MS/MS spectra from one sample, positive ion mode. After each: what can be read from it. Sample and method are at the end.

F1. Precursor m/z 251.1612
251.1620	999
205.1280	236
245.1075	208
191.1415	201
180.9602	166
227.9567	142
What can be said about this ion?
Losses from the precursor: C2H4O2 to 191.1415. Ion formula probably C13H24NaO3+. Retention time: 3.4 min.

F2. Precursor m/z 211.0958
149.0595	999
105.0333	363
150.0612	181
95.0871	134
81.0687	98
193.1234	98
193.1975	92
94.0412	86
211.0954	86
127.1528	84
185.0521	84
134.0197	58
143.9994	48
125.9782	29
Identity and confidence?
[M+H]+ of C11H14O4, probably 2-(2-Hydroxyethoxy)ethyl benzoate, O=C(OCCOCCO)c1ccccc1. Likely class: Benzene and substituted derivatives. This scan alone may not settle the call. Confidence 0.74. Retention time: 3.3 min.
Ranked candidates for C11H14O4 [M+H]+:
2-(2-Hydroxyethoxy)ethyl benzoate, O=C(OCCOCCO)c1ccccc1 (0.74)
other (0.26)

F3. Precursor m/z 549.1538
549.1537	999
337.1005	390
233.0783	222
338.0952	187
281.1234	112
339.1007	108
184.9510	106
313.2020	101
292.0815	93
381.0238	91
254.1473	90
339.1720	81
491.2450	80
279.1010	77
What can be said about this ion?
Ion formula probably C24H30NaO13+. This scan alone may not settle the call. Retention time: 3.3 min.

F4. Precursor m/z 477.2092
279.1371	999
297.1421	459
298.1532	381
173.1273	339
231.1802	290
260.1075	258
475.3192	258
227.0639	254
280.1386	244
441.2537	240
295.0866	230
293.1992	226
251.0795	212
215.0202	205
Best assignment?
Ion formula C25H33O9+; adduct and structure open. This scan alone may not settle the call. Some main peaks are unassigned, so the spectrum may be mixed. Retention time: 3.3 min.

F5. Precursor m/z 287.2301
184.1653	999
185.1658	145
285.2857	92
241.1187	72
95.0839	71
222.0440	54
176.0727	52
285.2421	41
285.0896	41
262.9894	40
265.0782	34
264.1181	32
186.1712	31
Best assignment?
Ion formula probably C15H31N2O3+. This scan alone may not settle the call. Some main peaks are unassigned, so the spectrum may be mixed. Retention time: 3.3 min.

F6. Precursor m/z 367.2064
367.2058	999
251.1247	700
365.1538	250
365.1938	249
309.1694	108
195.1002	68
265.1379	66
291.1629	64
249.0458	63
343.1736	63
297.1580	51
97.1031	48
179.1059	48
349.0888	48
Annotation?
Ion formula probably C18H32NaO6+. This scan alone may not settle the call. Confidence 0.77. Retention time: 3.4 min.

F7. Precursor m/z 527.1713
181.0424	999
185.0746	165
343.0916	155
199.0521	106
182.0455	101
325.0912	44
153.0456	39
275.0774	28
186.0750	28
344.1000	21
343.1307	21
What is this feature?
Ion formula C24H31O13+; adduct and structure open. This scan alone may not settle the call. Some main peaks are unassigned, so the spectrum may be mixed. Retention time: 3.3 min.

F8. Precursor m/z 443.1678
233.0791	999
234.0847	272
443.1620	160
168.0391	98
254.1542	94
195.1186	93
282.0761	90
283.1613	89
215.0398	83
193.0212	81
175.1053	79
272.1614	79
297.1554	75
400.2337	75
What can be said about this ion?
Ion formula probably C22H28NaO8+. Confidence 0.58. Retention time: 3.3 min.

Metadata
Sample origin: Homo sapiens
Acquired on: maXis
Preparation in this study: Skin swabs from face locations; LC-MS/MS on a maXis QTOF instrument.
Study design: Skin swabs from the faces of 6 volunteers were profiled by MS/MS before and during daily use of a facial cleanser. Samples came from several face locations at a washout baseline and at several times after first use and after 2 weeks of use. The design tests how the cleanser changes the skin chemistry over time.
Treatment: Colgate facial cleanser
Time: day 14, 88 hours after use
Material: facial skin swab
Data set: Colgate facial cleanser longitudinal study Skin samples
Tags: Facial cleanser, skin, temporal
